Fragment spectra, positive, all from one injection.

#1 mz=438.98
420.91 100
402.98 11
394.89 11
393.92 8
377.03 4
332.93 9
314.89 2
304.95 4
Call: Likely inorganic or metal-containing ion. It comes off at 10.3 min. Collision energy 35.

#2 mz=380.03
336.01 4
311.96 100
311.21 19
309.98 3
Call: Likely inorganic or metal-containing ion. It comes off at 10.0 min. Collision energy 35.

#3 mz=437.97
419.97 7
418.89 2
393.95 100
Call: Likely inorganic or metal-containing ion. This scan alone may not settle the call. It comes off at 10.3 min. Collision energy 35.

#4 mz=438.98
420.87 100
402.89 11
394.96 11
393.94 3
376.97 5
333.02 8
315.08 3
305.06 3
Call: Likely inorganic or metal-containing ion. This scan alone may not settle the call. It comes off at 10.3 min. Collision energy 35.

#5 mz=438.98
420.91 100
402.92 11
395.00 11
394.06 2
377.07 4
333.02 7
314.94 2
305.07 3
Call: Likely inorganic or metal-containing ion. It comes off at 10.3 min. Collision energy 35.

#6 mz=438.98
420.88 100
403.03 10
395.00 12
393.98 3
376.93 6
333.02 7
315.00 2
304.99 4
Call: Likely inorganic or metal-containing ion. This scan alone may not settle the call. It comes off at 10.2 min. Collision energy 35.

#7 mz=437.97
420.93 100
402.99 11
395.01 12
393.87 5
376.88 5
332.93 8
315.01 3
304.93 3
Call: Likely inorganic or metal-containing ion. It comes off at 10.0 min. Collision energy 35.

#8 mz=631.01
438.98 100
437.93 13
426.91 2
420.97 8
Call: Likely inorganic or metal-containing ion. It comes off at 10.2 min. Collision energy 35.

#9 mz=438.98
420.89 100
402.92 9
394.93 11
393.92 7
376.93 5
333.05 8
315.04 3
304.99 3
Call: Likely inorganic or metal-containing ion. This scan alone may not settle the call. It comes off at 10.2 min. Collision energy 35.

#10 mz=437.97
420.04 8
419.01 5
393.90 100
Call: Likely inorganic or metal-containing ion. It comes off at 10.1 min. Collision energy 35.

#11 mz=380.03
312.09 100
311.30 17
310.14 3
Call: Likely inorganic or metal-containing ion. This scan alone may not settle the call. It comes off at 10.3 min. Collision energy 35.

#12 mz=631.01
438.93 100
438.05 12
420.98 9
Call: Likely inorganic or metal-containing ion. It comes off at 10.2 min. Collision energy 35.

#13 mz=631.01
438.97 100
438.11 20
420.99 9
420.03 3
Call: Likely inorganic or metal-containing ion. This scan alone may not settle the call. It comes off at 10.3 min. Collision energy 35.

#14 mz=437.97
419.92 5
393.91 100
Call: Likely inorganic or metal-containing ion. It comes off at 10.2 min. Collision energy 35.

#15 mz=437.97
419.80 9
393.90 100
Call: Likely inorganic or metal-containing ion. This scan alone may not settle the call. It comes off at 10.3 min. Collision energy 35.

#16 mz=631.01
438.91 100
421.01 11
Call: Likely inorganic or metal-containing ion. This scan alone may not settle the call. It comes off at 10.2 min. Collision energy 35.

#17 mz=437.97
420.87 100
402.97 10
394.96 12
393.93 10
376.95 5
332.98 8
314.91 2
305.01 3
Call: Likely inorganic or metal-containing ion. It comes off at 10.1 min. Collision energy 35.

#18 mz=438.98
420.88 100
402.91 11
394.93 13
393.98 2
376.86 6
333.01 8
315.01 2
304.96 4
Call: Likely inorganic or metal-containing ion. This scan alone may not settle the call. It comes off at 10.2 min. Collision energy 35.

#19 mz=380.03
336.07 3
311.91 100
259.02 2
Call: Likely inorganic or metal-containing ion. This scan alone may not settle the call. It comes off at 10.0 min. Collision energy 35.

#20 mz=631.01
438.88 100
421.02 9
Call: Likely inorganic or metal-containing ion. It comes off at 10.3 min. Collision energy 35.

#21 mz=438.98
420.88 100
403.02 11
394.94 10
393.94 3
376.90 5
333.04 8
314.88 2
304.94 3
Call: Likely inorganic or metal-containing ion. It comes off at 10.0 min. Collision energy 35.

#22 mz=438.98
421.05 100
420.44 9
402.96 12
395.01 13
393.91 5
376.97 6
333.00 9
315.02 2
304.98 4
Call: Likely inorganic or metal-containing ion. This scan alone may not settle the call. It comes off at 10.1 min. Collision energy 35.

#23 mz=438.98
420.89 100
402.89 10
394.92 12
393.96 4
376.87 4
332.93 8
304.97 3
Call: Likely inorganic or metal-containing ion. It comes off at 10.1 min. Collision energy 35.

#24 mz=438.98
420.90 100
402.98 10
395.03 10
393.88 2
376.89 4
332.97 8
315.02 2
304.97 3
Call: Likely inorganic or metal-containing ion. This scan alone may not settle the call. It comes off at 10.3 min. Collision energy 35.

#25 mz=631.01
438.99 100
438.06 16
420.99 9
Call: Likely inorganic or metal-containing ion. This scan alone may not settle the call. It comes off at 10.3 min. Collision energy 35.

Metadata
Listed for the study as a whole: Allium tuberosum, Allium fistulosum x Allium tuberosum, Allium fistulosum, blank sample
Instrument: LTQ-FT (Thermo Fisher Scientific)
This injection: organism: Allium tuberosum; tissue: leaf; cultivar: Kinumidori
Project: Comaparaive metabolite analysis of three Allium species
